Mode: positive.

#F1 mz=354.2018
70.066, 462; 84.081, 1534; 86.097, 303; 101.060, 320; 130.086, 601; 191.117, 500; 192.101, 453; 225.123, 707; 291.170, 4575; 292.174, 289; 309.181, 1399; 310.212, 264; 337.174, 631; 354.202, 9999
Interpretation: Best ion formula, uncertain: C17H28N3O5+. tR 0.5 min.

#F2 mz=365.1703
70.066, 4460 = C4H8N+; 72.081, 1345 = C4H10N+; 74.061, 1012 = C3H8NO+; 84.045, 1485 = C4H6NO+; 84.081, 9999 = C5H10N+; 86.097, 2092 = C5H12N+; 110.071, 3361; 116.071, 1507 = C5H10NO2+; 128.107, 1183 = C7H14NO+; 129.102, 1008 = C6H13N2O+; 130.065, 1166 = C9H8N+; 130.086, 2568 = C6H12NO2+; 156.077, 1838; 365.172, 5258 = precursor
Interpretation: Best ion formula, uncertain: C18H25N2O6+. tR 0.5 min.

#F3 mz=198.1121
70.066, 1476 = C4H8N+; 72.081, 991 = C4H10N+; 84.081, 3386 = C5H10N+; 86.097, 1467 = C5H12N+; 98.061, 1744 = C5H8NO+; 134.096, 3635 = C9H12N+ (CH2O2 + H2O lost); 136.076, 938 = C8H10NO+ (C2H6O2 lost); 152.107, 5195 = C9H14NO+ (CH2O2 lost); 153.066, 5458; 174.985, 1970; 180.066, 1038; 180.101, 1848; 181.061, 3213; 198.113, 9999 = precursor
Interpretation: Composition C10H16NO3+; not identified further. tR 2.3 min.

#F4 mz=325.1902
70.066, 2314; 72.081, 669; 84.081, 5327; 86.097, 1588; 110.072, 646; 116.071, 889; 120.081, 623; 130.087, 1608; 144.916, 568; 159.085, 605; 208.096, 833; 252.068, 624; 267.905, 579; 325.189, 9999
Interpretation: By mass alone: 130.087 C6H12NO2+, 120.081 C8H10N+, 116.071 C5H10NO2+, 110.072 C5H8N3+, 86.097 C5H12N+, 84.081 C5H10N+, 72.081 C4H10N+. tR 2.1 min.

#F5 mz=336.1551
70.066, 2807 = C4H8N+; 72.081, 976 = C4H10N+; 84.045, 592 = C4H6NO+; 84.081, 9999 = C5H10N+; 86.097, 832 = C5H12N+; 116.071, 922 = C5H10NO2+; 122.071, 1393 = C6H8N3+; 129.102, 633 = C6H13N2O+; 130.086, 1636 = C6H12NO2+; 156.059, 3603; 162.055, 1765 = C9H8NO2+; 196.108, 884 = C9H14N3O2+; 273.123, 1603 = C15H17N2O3+ (CH5NO2 lost); 336.153, 3615 = precursor
Interpretation: Best ion formula, uncertain: C16H22N3O5+. This ion alone may not settle the call. tR 0.6 min.

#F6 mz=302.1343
70.066, 7504 = C4H8N+; 72.081, 2438 = C4H10N+; 84.081, 9896 = C5H10N+; 89.042, 2162; 110.072, 1684 = C5H8N3+; 116.071, 3237 = C5H10NO2+; 130.086, 1494 = C6H12NO2+; 144.066, 1335 = C6H10NO3+; 152.071, 1576 = C8H10NO2+; 158.092, 1871 = C6H12N3O2+; 186.088, 1579 = C7H12N3O3+; 256.132, 4331; 257.113, 4226; 302.136, 9999 = precursor
Interpretation: Ion C12H20N3O6+, likely [M+H]+ of C12H19N3O6; structure open. tR 0.4 min.
Structure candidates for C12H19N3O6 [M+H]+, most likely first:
  Glypromate, NCC(=O)N1CCCC1C(=O)NC(CCC(=O)O)C(=O)O, p=0.40
  Pro-Asp-Ala, CC(NC(=O)C(CC(=O)O)NC(=O)C1CCCN1)C(=O)O, p=0.04
  other, p=0.56

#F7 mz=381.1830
70.066, 4538 = C4H8N+; 72.081, 1306 = C4H10N+; 84.081, 6591 = C5H10N+; 86.097, 3313 = C5H12N+; 110.071, 1159; 116.071, 2101 = C5H10NO2+; 120.080, 925 = C8H10N+; 130.086, 1717 = C6H12NO2+; 152.070, 922; 207.065, 2306 = C11H11O4+; 217.064, 2065; 221.165, 1439; 268.126, 1284 = C21H16+•; 381.181, 9999 = precursor
Interpretation: Best ion formula, uncertain: C22H25N2O4+. tR 2.3 min.

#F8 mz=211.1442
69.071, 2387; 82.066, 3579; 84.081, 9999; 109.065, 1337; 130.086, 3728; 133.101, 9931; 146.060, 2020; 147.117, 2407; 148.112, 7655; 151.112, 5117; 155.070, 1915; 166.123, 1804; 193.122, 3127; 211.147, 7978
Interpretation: Candidate ion formulas, none certain: C11H19N2O2+ (83% of fragment height). If C11H19N2O2+: fragment formulas: 166.123 C10H16NO+, 151.112 C10H15O+, 148.112 C10H14N+, 133.101 C10H13+, 130.086 C6H12NO2+, 109.065 C7H9O+, 84.081 C5H10N+, 82.066 C5H8N+, 69.071 C5H9+. Losses from the precursor: CH3NO to 166.123. tR 2.3 min.

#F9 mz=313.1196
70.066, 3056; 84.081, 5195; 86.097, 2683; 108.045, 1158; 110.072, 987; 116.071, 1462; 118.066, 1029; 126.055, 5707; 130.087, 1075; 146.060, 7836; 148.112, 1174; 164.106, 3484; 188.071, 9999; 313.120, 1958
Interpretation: By mass alone: 148.112 C10H14N+, 130.087 C6H12NO2+, 126.055 C6H8NO2+, 118.066 C8H8N+, 116.071 C5H10NO2+, 110.072 C5H8N3+, 108.045 C6H6NO+, 86.097 C5H12N+, 84.081 C5H10N+. tR 2.2 min.

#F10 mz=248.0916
55.055, 583 = C4H7+; 70.066, 1623 = C4H8N+; 72.081, 604; 84.045, 491 = C4H6NO+; 84.081, 1448 = C5H10N+; 92.881, 497; 123.044, 1495 = C7H7O2+; 131.053, 756; 147.044, 648 = C9H7O2+; 165.055, 1226 = C9H9O3+ (C4H5NO lost); 169.894, 494; 202.086, 9999 = C12H12NO2+ (CH2O2 lost); 203.089, 927
Interpretation: Ion C13H14NO4+, likely [M+H]+ of C13H13NO4; structure open. Class: Carboxylic acids and derivatives. tR 1.1 min.
Structure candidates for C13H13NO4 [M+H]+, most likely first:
  2-(but-2-ynoylamino)-3-(4-hydroxyphenyl)propanoic acid, CC#CC(=O)NC(Cc1ccc(O)cc1)C(=O)O, p=0.45
  other, p=0.55

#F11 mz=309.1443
70.066, 2240 = C4H8N+; 72.082, 1357 = C4H10N+; 84.081, 9999 = C5H10N+; 86.097, 1989 = C5H12N+; 100.076, 2240 = C5H10NO+; 116.071, 1426 = C5H10NO2+; 120.081, 1073 = C8H10N+; 130.086, 1822 = C6H12NO2+; 133.032, 874; 162.018, 786; 194.116, 1297; 208.029, 1264; 263.140, 917 = C14H19N2O3+ (CH2O2 lost); 309.142, 4877 = precursor
Interpretation: Best ion formula, uncertain: C15H21N2O5+. This ion alone may not settle the call. tR 2.1 min.

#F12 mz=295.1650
70.065, 887 = C4H8N+; 72.082, 882 = C4H10N+; 77.902, 601; 84.081, 1507 = C5H10N+; 86.097, 970 = C5H12N+; 103.949, 594; 107.049, 751 = C7H7O+; 116.070, 755 = C5H10NO2+; 136.076, 9999 = C8H10NO+; 206.118, 1450 = C12H16NO2+ (C3H7NO2 lost); 295.164, 2440 = precursor
Interpretation: [M+H]+ of C15H22N2O4; probably H-Tyr-Ile-OH, CCC(C)C(NC(=O)C(N)Cc1ccc(O)cc1)C(=O)O or a near isomer. Class: Carboxylic acids and derivatives. tR 1.8 min.
Structure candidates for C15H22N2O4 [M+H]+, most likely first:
  H-Tyr-Ile-OH, CCC(C)C(NC(=O)C(N)Cc1ccc(O)cc1)C(=O)O, p=0.11
  H-Tyr-Leu-OH, CC(C)CC(NC(=O)C(N)Cc1ccc(O)cc1)C(=O)O, p=0.09
  other, p=0.80

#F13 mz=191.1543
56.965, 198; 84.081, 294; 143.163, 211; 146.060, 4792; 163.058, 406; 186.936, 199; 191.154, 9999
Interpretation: By mass alone: 84.081 C5H10N+. tR 1.9 min.

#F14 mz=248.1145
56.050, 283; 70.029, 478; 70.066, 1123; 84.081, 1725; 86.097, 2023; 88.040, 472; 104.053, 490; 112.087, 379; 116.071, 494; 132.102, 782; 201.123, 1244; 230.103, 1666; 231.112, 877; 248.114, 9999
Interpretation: By mass alone: 132.102 C6H14NO2+, 116.071 C5H10NO2+, 112.087 C5H10N3+, 88.040 C3H6NO2+, 86.097 C5H12N+, 84.081 C5H10N+, 70.029 C3H4NO+. tR 0.7 min.

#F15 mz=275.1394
70.066, 9999 = C4H8N+; 84.081, 4675 = C5H10N+; 86.097, 2903 = C5H12N+; 110.072, 1449; 124.112, 4082 = C8H14N+; 136.076, 962 = C8H10NO+; 164.071, 1241 = C9H10NO2+; 175.086, 3340 = C10H11N2O+; 220.028, 1562; 227.139, 4416; 248.023, 1830; 258.079, 2252; 266.034, 6000; 275.139, 8207 = precursor
Interpretation: Best ion formula, uncertain: C15H19N2O3+. This scan alone may not settle the call. tR 2.3 min.

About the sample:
Organism or sample type: Rattus norvegicus
MS platform: Q Exactive
Material: feces
Method: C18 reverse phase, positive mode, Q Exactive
Extract: methanol-water methanol-water (1:1)
Time: time point 1
Strain: Sprague Dawley
Latitude and longitude as deposited: 42.06 N, 87.67 W
Treatment: control diet
Title: ONR Primary - Stool and Plasma
Keywords: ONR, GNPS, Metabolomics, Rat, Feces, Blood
